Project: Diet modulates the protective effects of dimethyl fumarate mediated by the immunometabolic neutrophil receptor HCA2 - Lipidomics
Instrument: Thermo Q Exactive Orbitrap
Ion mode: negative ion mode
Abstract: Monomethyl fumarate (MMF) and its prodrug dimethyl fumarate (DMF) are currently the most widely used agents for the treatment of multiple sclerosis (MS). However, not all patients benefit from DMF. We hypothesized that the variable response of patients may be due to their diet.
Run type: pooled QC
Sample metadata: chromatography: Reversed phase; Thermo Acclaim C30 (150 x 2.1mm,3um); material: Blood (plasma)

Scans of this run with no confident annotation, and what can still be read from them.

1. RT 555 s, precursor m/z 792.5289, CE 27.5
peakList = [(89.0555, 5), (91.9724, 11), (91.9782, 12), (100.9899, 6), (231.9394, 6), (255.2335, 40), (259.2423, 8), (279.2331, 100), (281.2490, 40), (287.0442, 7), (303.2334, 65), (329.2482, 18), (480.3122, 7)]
Tentatively the lipid PC 34:2 (C42H80NO8P, [M+Cl]-). Estimated probability 0.52. The spectrum may be mixed.
Peak formulas, by exact mass: 255.2335 = C16H31O2-; 259.2423 = C19H31-; 279.2331 = C18H31O2-; 281.2490 = C18H33O2-; 303.2334 = C20H31O2-; 329.2482 = C22H33O2-

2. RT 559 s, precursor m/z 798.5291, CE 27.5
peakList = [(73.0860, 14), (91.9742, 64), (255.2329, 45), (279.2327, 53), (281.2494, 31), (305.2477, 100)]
Tentatively the lipid PC 34:4 (C42H76NO8P, [M+HCOO]-). Estimated probability 0.61.
Peak formulas, by exact mass: 255.2329 = C16H31O2-; 279.2327 = C18H31O2-; 281.2494 = C18H33O2-; 305.2477 = C20H33O2-

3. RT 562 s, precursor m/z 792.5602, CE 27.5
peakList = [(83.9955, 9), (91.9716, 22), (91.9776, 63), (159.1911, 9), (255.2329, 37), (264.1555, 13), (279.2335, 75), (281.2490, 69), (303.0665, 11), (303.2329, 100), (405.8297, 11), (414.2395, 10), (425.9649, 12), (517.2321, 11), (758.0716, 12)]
[M-H]- of C45H80NO8P; a weak lead is PE-NMe2(20:4(8Z,11Z,14Z,17Z)/18:1(11Z)), CCC=CCC=CCC=CCC=CCCCCCCC(=O)OCC(COP(=O)(O)OCCN(C)C)OC(=O)CCCCCCCCCC=CCCCCCC or something close to it. Likely class: Glycerophospholipids. Estimated probability 0.52.
Chance of each structure for C45H80NO8P [M-H]-: PE-NMe2(20:4(8Z,11Z,14Z,17Z)/18:1(11Z)), CCC=CCC=CCC=CCC=CCCCCCCC(=O)OCC(COP(=O)(O)OCCN(C)C)OC(=O)CCCCCCCCCC=CCCCCCC, p=0.10; PE-NMe2(18:1(11Z)/20:4(8Z,11Z,14Z,17Z)), CCC=CCC=CCC=CCC=CCCCCCCC(=O)OC(COC(=O)CCCCCCCCCC=CCCCCCC)COP(=O)(O)OCCN(C)C, p=0.08; something else, p=0.82
Peak formulas, by exact mass: 255.2329 = C16H31O2-; 279.2335 = C18H31O2-; 281.2490 = C18H33O2-; 303.2329 = C20H31O2-

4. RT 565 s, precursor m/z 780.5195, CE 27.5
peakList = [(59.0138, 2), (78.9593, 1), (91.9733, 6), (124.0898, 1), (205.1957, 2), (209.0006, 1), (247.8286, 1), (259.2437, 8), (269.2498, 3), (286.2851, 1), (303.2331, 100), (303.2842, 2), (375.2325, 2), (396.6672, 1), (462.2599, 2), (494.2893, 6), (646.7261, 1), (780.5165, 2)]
Tentative composition C43H75NO9P-. Estimated probability 0.66.
Chance of each structure for C43H76NO9P [M-H]-: CCCCCC=CCC=CCC=CCC=CCCCC(=O)OC(COC(C)=O)COP(=O)(O)OCCNC(=O)CCCCCCCCCCCCCCC, p=0.21; CCCCCC=CCC=CCC=CCC=CCCCC(=O)OCC(COP(=O)(O)OCCNC(=O)CCCCCCCCCCCCCCC)OC(C)=O, p=0.08; something else, p=0.71
Peak formulas, by exact mass: 259.2437 = C19H31-; 303.2331 = C20H31O2-; 494.2893 = C23H45NO8P-; 780.5165 = precursor

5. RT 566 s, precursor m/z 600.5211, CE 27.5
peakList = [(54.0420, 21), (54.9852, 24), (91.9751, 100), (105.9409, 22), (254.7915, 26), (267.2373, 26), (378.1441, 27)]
Tentative composition C35H70NO6-. Much of the strong signal is not assigned to this ion.

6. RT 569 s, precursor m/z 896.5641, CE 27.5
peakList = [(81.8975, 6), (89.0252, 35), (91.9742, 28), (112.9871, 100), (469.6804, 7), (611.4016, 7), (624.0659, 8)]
Tentative composition C48H83NO12P-. Another ion of the same compound would help confirm this.

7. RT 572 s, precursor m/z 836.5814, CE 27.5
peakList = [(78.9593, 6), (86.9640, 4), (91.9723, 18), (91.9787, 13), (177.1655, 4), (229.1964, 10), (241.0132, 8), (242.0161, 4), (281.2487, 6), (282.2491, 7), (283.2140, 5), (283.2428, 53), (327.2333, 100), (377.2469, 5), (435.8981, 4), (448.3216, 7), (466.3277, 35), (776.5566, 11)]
Likely the lipid PC O-38:6 (C46H82NO7P, [M+HCOO]-). Estimated probability 0.74.
Peak formulas, by exact mass: 78.9593 = O3P-; 229.1964 = C17H25-; 281.2487 = C18H33O2-; 283.2428 = C21H31-; 776.5566 = C45H79NO7P- (loss of C2H4O2)

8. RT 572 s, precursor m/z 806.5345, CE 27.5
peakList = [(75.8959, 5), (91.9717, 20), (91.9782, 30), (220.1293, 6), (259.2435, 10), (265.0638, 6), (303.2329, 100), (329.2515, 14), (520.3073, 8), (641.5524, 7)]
[M-H]- of C45H78NO9P; a weak lead is CCC=CCC=CCC=CCC=CCCCCCCC(=O)OCC(COP(=O)(O)OCCNC(=O)CCCCC)OC(=O)CCCCCCCC=CCCCC or something close to it. Likely class: Glycerophospholipids. Estimated probability 0.50.
Chance of each structure for C45H78NO9P [M-H]-: CCC=CCC=CCC=CCC=CCCCCCCC(=O)OCC(COP(=O)(O)OCCNC(=O)CCCCCCCCCC=CCCCCCC)OC(C)=O, p=0.10; CCCCCC=CCC=CCC=CCC=CCCCC(=O)OC(COC(C)=O)COP(=O)(O)OCCNC(=O)CCCCCCCCCC=CCCCCCC, p=0.06; CCC=CCC=CCC=CCC=CCCCCCCC(=O)OCC(COP(=O)(O)OCCNC(=O)CCCCC)OC(=O)CCCCCCCC=CCCCC, p=0.05; something else, p=0.79
Peak formulas, by exact mass: 259.2435 = C19H31-; 265.0638 = C13H14O4P-; 303.2329 = C20H31O2-; 329.2515 = C22H33O2-; 520.3073 = C25H47NO8P-; 641.5524 = C42H73O4-

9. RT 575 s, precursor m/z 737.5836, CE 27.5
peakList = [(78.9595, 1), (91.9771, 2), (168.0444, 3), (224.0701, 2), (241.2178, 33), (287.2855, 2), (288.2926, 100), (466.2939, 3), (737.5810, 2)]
Formula candidates: C39H82N2O8P- 0.30.

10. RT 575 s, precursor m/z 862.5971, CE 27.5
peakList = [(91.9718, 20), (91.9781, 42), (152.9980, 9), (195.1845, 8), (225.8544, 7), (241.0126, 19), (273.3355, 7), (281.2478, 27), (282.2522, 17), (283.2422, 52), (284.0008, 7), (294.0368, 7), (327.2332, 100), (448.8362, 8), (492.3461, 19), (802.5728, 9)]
Likely the lipid PC O-40:7 (C48H84NO7P, [M+HCOO]-). Estimated probability 0.89.
Peak formulas, by exact mass: 241.0126 = C6H10O8P-; 281.2478 = C18H33O2-; 283.2422 = C21H31-; 802.5728 = C47H81NO7P- (loss of C2H4O2)

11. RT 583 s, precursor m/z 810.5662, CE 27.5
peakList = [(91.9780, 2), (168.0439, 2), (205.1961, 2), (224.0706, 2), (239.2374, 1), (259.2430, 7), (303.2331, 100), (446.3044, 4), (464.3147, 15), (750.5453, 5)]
Tentatively the lipid PC O-36:5 (C44H80NO7P, [M+HCOO]-). Estimated probability 0.54.
Peak formulas, by exact mass: 259.2430 = C19H31-; 303.2331 = C20H31O2-; 464.3147 = C23H47NO6P-; 750.5453 = C43H77NO7P- (loss of C2H4O2)

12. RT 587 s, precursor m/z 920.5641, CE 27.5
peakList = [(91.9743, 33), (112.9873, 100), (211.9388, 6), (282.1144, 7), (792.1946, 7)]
Tentatively the lipid PS 42:7 (C48H80NO10P, [M+CH3COO]-). Estimated probability 0.53.
Peak formulas, by exact mass: 112.9873 = C4HO4-

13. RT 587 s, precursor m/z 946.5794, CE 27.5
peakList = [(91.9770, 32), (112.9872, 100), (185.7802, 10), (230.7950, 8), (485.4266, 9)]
Tentative composition C52H85NO12P-. This scan alone may not settle the call. Estimated probability 0.69.
Peak formulas, by exact mass: 112.9872 = C4HO4-

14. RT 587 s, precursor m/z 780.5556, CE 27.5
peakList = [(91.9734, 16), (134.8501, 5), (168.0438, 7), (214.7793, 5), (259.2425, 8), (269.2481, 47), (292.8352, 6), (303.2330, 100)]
C44H79NO8P-; most likely C44H80NO8P as [M-H]-. No structure assigned. Likely class: Glycerophospholipids. Estimated probability 0.81.
Chance of each structure for C44H80NO8P [M-H]-: CCCCCC=CCC=CCC=CCC=CCCCC(=O)OC(COC(=O)CCCCCCCCCCCCCCCC)COP(=O)(O)OCCN(C)C (in silico), p=0.12; CCCCCC=CCC=CCC=CCC=CCCCC(=O)OCC(COP(=O)(O)OCCN(C)C)OC(=O)CCCCCCCCCCCCCCCC (in silico), p=0.04; something else, p=0.84
Peak formulas, by exact mass: 168.0438 = C4H11NO4P-; 259.2425 = C19H31-; 269.2481 = C17H33O2-; 303.2330 = C20H31O2-

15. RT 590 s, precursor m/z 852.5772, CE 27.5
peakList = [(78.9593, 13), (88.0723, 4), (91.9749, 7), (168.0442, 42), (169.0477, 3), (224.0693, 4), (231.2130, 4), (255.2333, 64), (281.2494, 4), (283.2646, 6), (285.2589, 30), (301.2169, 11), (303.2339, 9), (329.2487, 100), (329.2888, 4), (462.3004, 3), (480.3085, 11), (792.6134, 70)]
C47H83NO10P-; most likely C46H82NO8P as [M+HCOO]-. No structure assigned. Likely class: Glycerophospholipids. This scan alone may not settle the call. Estimated probability 0.92.
Peak formulas, by exact mass: 78.9593 = O3P-; 168.0442 = C4H11NO4P-; 224.0693 = C7H15NO5P-; 231.2130 = C17H27-; 255.2333 = C16H31O2-; 283.2646 = C18H35O2-; 285.2589 = C21H33-; 301.2169 = C20H29O2-; 303.2339 = C20H31O2-; 329.2487 = C22H33O2-; 480.3085 = C23H47NO7P-
